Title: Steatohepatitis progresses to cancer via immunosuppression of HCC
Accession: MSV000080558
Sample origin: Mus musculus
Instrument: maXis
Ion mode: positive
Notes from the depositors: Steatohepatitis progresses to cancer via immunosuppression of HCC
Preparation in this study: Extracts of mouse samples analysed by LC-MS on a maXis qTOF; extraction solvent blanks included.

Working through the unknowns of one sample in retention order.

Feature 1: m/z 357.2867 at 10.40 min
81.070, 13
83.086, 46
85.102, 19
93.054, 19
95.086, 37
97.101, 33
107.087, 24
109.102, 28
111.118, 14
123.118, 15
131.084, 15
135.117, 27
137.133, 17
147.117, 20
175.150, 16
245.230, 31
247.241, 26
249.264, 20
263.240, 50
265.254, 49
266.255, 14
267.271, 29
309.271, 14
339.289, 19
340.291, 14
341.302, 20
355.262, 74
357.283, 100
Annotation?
Small ions: 147.117 C11H15+, 137.133 C10H17+, 123.118 C9H15+, 111.118 C8H15+, 109.102 C8H13+, 107.087 C8H11+, 97.101 C7H13+, 95.086 C7H11+, 85.102 C6H13+, 83.086 C6H11+, 81.070 C6H9+.

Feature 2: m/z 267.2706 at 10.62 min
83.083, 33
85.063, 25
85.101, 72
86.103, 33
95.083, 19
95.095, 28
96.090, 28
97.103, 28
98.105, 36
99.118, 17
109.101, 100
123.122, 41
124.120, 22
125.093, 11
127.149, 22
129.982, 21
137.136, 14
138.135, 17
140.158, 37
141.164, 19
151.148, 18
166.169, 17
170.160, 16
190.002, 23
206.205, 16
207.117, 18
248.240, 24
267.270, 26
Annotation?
Best ion formula, uncertain: C18H35O+.

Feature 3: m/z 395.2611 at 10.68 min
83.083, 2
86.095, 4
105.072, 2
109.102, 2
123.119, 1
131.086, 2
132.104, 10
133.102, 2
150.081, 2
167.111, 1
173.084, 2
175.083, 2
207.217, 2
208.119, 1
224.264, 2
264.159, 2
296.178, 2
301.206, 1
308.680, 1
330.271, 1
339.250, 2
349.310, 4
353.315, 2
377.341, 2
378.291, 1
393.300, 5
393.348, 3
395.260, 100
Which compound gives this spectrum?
Small ions: 133.102 C10H13+, 131.086 C10H11+, 109.102 C8H13+.

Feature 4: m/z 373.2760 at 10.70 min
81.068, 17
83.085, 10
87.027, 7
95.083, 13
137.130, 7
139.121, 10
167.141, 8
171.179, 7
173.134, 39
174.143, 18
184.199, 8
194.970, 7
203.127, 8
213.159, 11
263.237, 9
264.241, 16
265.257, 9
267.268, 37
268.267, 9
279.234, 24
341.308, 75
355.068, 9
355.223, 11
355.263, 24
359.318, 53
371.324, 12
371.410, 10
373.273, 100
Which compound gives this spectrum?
Best ion formula, uncertain: C24H37O3+. A better scan would help confirm this. Some main peaks are unassigned, so the spectrum may be mixed.

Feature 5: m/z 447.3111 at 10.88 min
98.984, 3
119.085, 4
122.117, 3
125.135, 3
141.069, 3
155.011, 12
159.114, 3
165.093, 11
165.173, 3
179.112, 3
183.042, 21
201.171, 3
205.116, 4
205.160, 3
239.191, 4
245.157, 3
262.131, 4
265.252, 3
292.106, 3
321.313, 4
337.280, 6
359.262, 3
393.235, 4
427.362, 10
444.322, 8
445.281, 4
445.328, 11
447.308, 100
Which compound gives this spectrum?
Best ion formula, uncertain: C27H43O5+. A better scan would help confirm this.

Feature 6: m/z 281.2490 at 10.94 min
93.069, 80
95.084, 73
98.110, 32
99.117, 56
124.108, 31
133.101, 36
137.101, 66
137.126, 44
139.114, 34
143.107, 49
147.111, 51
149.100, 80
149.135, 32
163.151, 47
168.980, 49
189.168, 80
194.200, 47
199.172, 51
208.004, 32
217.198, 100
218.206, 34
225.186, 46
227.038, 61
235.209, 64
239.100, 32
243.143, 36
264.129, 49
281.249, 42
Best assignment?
Ion C18H33O2+, likely [M+H]+ of C18H32O2; structure open. Some main peaks are unassigned, so the spectrum may be mixed.

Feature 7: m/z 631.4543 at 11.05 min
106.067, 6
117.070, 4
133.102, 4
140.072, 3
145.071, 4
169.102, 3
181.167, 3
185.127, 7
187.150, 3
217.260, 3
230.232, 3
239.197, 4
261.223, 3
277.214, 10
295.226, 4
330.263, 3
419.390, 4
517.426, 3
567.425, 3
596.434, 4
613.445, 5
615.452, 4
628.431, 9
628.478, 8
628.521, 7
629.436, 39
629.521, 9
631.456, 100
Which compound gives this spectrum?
Losses from the precursor: H2O to 613.445. Small ions: 169.102 C13H13+, 140.072 C7H10NO2+, 133.102 C10H13+, 106.067 C7H8N+.

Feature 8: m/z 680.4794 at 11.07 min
107.085, 11 <C8H11+>
145.100, 9
184.075, 11
215.133, 7
233.181, 7
251.050, 9
305.244, 7
313.217, 8
347.259, 7
363.259, 10
383.143, 19 <C22H24O4P+>
439.201, 44
441.218, 7 <C26H34O4P+>
495.269, 60 <C30H40O4P+>
496.271, 15
538.484, 7
551.332, 50 <C34H48O4P+>
552.318, 16
607.391, 38 <C38H56O4P+>
608.397, 21
663.455, 100 <C42H64O4P+>
664.459, 40
665.461, 17
677.384, 8
677.483, 25
678.434, 11
678.500, 18
680.484, 12 <C42H67NO4P+ precursor>
Which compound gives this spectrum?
[M+NH4]+ of C42H63O4P, probably Tris(2,4-di-tert-butylphenyl)phosphate, CC(C)(C)c1ccc(OP(=O)(Oc2ccc(C(C)(C)C)cc2C(C)(C)C)Oc2ccc(C(C)(C)C)cc2C(C)(C)C)c(C(C)(C)C)c1. Likely class: Organic phosphoric acids and derivatives.
Possible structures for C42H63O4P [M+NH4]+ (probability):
- Tris(2,4-di-tert-butylphenyl)phosphate, CC(C)(C)c1ccc(OP(=O)(Oc2ccc(C(C)(C)C)cc2C(C)(C)C)Oc2ccc(C(C)(C)C)cc2C(C)(C)C)c(C(C)(C)C)c1 (0.77)
- not listed (0.23)

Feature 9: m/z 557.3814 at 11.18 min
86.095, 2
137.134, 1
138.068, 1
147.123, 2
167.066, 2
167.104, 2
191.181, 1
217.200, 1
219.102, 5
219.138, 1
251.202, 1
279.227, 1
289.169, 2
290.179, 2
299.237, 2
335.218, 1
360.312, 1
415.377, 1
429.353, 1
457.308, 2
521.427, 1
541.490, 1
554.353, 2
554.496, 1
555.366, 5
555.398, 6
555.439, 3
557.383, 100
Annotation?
Small ions: 86.095 C5H12N+. Possible markers: 86.095 (leucine or isoleucine immonium).

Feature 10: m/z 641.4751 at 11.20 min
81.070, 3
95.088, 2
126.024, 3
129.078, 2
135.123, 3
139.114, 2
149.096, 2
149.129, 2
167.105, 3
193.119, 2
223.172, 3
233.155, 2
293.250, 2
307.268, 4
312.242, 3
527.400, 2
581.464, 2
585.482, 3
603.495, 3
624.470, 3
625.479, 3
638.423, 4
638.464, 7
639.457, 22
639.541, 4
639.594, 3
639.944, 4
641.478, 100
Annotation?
Best ion formula, uncertain: C40H65O6+. A better scan would help confirm this.

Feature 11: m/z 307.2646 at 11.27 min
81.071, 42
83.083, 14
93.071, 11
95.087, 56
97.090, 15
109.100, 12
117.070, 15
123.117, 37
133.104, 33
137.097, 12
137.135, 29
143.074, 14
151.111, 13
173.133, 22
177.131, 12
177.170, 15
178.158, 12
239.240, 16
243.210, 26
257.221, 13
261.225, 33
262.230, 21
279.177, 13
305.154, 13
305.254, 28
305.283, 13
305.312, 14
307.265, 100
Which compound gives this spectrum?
Tentatively the lipid FA 18:3 ethyl ester (C20H34O2, [M+H]+).

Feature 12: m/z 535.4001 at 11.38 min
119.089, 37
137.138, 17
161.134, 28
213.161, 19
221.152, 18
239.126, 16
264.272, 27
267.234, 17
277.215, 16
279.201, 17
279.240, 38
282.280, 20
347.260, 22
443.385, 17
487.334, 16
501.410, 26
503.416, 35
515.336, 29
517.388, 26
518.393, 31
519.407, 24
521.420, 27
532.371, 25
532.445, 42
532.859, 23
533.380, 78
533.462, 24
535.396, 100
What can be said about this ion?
Losses from the precursor: H2O to 517.388, H2S to 501.410. Small ions: 161.134 C12H17+.

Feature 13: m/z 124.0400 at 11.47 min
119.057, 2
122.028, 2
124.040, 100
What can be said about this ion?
Best ion formula, uncertain: C6H6NO2+. A better scan would help confirm this.

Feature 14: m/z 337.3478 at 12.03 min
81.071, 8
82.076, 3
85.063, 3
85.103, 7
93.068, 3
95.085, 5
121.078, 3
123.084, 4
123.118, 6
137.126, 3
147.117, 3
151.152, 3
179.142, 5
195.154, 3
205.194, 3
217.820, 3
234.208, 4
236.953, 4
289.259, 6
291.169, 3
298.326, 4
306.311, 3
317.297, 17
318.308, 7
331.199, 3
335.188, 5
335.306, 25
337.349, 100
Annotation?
Best ion formula, uncertain: C23H45O+. This ion alone may not settle the call.

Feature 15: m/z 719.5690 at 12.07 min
125.000, 4 <C2H6O4P+>
184.075, 100
185.077, 6
282.279, 5 <C18H36NO+>
538.518, 10 <C34H68NO3+>
539.518, 4
556.532, 23 <C34H70NO4+>
557.535, 8
577.519, 12
578.524, 4
719.567, 25 <C39H80N2O7P+ precursor>
Identity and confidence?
Tentatively the lipid SM 34:1;O3 (C39H79N2O7P, [M+H]+).

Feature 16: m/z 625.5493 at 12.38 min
115.088, 23 <C5H11N2O+>
116.070, 4 <C5H10NO2+>
123.120, 5
135.116, 4
181.127, 3
184.125, 4
195.119, 4 <C15H15+>
262.268, 4
264.272, 4
265.259, 3
289.952, 4
347.316, 3 <C20H43O4+>
348.315, 3
357.318, 8
365.315, 26 <C22H41N2O2+>
366.265, 4
366.308, 16
377.355, 3 <C24H45N2O+>
383.328, 20 <C22H43N2O3+>
384.291, 4
384.337, 6
401.342, 6 <C22H45N2O4+>
587.505, 4
605.468, 5
610.506, 3
622.020, 5
623.468, 16
625.551, 100 <C37H73N2O5+ precursor>
Annotation?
Best ion formula, uncertain: C37H73N2O5+.
Possible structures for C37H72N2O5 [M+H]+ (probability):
- Ornithine-containing lipid, CC(C)CCCCCCCCCCCC(=O)OC(CCCCCCCCCCCC(C)C)CC(=O)NC(CCCN)C(=O)O (0.14)
- not listed (0.86)

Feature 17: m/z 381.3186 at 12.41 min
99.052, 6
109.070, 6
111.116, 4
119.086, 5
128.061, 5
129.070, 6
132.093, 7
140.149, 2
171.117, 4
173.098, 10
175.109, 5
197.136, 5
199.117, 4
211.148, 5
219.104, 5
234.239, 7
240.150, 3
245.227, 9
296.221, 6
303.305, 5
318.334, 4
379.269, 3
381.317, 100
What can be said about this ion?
Small ions: 119.086 C9H11+, 111.116 C8H15+.

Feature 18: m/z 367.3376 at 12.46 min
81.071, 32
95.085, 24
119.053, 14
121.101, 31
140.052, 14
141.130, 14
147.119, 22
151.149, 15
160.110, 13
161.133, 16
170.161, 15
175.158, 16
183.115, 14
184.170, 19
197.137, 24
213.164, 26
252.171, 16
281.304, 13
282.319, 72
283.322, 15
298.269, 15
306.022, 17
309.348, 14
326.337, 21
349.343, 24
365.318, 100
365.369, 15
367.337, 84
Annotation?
Best ion formula, uncertain: C27H43+. A better scan would help confirm this.

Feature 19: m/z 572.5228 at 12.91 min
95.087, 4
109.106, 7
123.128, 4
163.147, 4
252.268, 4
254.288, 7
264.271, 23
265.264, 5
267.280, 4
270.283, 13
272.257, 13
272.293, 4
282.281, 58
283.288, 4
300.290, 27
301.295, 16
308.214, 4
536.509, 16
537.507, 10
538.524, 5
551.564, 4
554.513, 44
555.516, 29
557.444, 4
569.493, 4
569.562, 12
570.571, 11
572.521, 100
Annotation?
Losses from the precursor: H2O to 554.513. Small ions: 95.087 C7H11+.
